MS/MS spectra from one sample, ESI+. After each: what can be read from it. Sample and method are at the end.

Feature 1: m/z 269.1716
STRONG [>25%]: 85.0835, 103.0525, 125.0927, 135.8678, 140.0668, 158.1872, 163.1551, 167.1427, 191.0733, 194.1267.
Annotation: No confident match or formula. RT = 1049 s

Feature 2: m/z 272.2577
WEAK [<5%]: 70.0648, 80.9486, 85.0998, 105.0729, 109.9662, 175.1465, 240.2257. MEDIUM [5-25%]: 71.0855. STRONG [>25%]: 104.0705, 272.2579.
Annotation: Best ion formula, uncertain: C16H34NO2+. This ion alone may not settle the call. RT = 1059 s.
Assigned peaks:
  272.2579 C16H34NO2+ precursor
  104.0705 C4H10NO2+
  71.0855 C5H11+

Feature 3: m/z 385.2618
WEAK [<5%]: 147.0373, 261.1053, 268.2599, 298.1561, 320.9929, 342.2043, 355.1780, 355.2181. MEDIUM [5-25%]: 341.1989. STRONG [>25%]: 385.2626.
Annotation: Likely Brilliant Green Cation, CCN(CC)c1ccc(C(=C2C=CC(=[N+](CC)CC)C=C2)c2ccccc2)cc1 (C27H33N2, [M]+). RT = 1065 s

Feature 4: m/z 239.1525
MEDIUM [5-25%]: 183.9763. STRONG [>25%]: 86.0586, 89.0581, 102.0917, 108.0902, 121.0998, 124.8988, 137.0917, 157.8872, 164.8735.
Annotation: Not annotated. RT = 1079 s

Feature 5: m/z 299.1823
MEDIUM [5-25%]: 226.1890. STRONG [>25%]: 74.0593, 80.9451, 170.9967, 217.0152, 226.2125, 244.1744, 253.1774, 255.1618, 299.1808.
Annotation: No annotation. RT = 1098 s

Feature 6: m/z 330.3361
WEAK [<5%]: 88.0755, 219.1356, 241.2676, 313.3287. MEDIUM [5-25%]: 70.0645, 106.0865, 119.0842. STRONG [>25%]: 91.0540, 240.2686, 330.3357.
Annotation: Best ion formula, uncertain: C20H44NO2+. RT = 1125 s

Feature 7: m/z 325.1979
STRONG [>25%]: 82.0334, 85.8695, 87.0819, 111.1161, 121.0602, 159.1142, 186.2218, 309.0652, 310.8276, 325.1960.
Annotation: Not annotated. RT = 1127 s

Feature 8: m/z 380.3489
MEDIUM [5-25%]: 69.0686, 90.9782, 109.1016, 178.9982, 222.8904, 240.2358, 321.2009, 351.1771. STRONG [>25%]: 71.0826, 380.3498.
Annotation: Composition C22H47NNaO2+; not identified further. This ion alone may not settle the call. RT = 1166 s

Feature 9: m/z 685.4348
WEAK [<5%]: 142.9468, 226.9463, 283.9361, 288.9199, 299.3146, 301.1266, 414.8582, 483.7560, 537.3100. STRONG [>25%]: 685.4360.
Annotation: Best ion formula, uncertain: C42H63NaO4P+. This ion alone may not settle the call. RT = 1167 s

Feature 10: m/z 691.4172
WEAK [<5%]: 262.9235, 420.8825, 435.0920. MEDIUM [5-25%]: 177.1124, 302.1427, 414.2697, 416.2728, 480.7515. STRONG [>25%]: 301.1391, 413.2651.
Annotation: Best ion formula, uncertain: C40H60NaO8+. RT = 1168 s.
Assigned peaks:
  301.1391 C16H22NaO4+

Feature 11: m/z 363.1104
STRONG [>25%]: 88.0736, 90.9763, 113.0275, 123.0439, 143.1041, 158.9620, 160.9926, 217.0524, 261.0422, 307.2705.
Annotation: Losses from the precursor: C6H10O4 to 217.0524. RT = 1171 s

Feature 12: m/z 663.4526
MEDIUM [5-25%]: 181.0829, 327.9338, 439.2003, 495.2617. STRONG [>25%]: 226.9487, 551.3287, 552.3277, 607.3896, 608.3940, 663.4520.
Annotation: Tentatively Tris(2,4-di-tert-butylphenyl)phosphate, CC(C)(C)c1ccc(OP(=O)(Oc2ccc(C(C)(C)C)cc2C(C)(C)C)Oc2ccc(C(C)(C)C)cc2C(C)(C)C)c(C(C)(C)C)c1 or a related isomer (C42H63O4P, [M+H]+). RT = 1174 s

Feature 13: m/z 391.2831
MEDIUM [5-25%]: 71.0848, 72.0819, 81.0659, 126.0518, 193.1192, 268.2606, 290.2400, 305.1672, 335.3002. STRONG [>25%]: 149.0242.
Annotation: Composition C24H39O4+; not identified further. RT = 1176 s

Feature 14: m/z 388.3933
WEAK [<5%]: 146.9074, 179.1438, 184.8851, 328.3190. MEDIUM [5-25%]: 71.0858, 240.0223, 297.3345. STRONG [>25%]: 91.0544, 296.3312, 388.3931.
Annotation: Tentative formulas, best first: C27H50N+ (37% of fragment height). RT = 1192 s

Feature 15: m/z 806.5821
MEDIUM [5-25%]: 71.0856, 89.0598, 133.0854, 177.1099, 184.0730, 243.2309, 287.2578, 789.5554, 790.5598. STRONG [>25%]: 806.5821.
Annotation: Losses from the precursor: NH3 to 789.5554. RT = 1217 s

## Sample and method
Species: Homo sapiens
Acquired on: 6540 Q-TOF LC/MS
Material: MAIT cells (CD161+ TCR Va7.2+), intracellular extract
Time: 16 h
Treatment: anti-CD3/CD28 antibodies
Study: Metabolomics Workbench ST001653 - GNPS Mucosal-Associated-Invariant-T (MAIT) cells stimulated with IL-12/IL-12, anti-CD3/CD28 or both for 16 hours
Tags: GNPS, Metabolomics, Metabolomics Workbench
